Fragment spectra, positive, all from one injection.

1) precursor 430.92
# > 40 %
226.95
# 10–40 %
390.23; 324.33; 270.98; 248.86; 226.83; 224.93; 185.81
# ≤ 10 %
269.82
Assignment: Likely inorganic or metal-containing ion. (p = 0.65). Observed at 6.5 min.

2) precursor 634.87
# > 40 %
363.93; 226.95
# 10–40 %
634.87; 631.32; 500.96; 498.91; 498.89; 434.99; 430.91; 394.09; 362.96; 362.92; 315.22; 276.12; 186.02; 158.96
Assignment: Likely inorganic or metal-containing ion. (p = 0.65). Observed at 7.7 min.

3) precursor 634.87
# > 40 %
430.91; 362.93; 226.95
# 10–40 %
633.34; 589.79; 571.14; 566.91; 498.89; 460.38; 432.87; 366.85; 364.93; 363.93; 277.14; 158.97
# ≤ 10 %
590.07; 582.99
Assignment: Likely inorganic or metal-containing ion. (p = 0.65). Observed at 8.0 min.

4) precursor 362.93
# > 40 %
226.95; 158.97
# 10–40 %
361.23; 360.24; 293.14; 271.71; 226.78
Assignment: Likely inorganic or metal-containing ion. (p = 0.65). Observed at 8.4 min.

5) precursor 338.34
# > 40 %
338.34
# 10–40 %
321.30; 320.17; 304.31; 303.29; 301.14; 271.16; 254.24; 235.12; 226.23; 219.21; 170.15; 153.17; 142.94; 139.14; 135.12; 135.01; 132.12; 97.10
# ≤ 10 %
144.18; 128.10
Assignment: Best ion formula, uncertain: C22H44NO+. This scan alone may not settle the call. Observed at 8.4 min.

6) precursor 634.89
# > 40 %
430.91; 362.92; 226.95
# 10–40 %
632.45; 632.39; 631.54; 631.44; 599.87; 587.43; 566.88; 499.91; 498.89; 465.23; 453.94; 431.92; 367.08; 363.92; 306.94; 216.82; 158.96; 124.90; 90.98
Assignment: Likely inorganic or metal-containing ion. (p = 0.65). Observed at 8.6 min.

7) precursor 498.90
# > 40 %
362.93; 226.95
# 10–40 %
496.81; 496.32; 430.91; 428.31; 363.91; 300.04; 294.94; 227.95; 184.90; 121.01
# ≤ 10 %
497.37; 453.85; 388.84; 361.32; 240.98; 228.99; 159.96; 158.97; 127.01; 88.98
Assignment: Likely inorganic or metal-containing ion. (p = 0.65). Observed at 8.7 min.

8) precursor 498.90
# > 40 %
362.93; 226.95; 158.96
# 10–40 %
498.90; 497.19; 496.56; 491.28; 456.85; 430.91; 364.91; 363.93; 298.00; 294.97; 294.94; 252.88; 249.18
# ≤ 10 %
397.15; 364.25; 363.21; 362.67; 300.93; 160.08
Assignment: Likely inorganic or metal-containing ion. (p = 0.65). Observed at 8.8 min.

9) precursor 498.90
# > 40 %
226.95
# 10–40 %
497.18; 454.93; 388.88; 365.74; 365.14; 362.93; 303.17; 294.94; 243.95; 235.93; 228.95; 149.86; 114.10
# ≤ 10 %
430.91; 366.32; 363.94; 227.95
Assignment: Likely inorganic or metal-containing ion. (p = 0.65). Observed at 8.9 min.

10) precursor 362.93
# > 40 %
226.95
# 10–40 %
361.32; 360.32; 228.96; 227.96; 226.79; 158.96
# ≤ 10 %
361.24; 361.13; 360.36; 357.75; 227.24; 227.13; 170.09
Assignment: Likely inorganic or metal-containing ion. (p = 0.80). Observed at 8.9 min.

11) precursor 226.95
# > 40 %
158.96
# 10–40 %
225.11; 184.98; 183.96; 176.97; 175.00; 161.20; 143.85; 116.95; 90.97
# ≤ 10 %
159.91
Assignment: Likely inorganic or metal-containing ion. (p = 0.65). Observed at 9.0 min.

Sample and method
Organism or sample type: Homo sapiens
Mass spectrometer: maXis
Study design: Skin swab samples were collected from 17 facial spots of one volunteer every day for 10 days to map the skin surface chemistry over time. Beauty products used by the subject were also analysed to relate skin molecules to product exposure.
Preparation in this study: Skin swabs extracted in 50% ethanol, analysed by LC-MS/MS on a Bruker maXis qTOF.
Material: facial skin swab
Time: day 5
Dataset: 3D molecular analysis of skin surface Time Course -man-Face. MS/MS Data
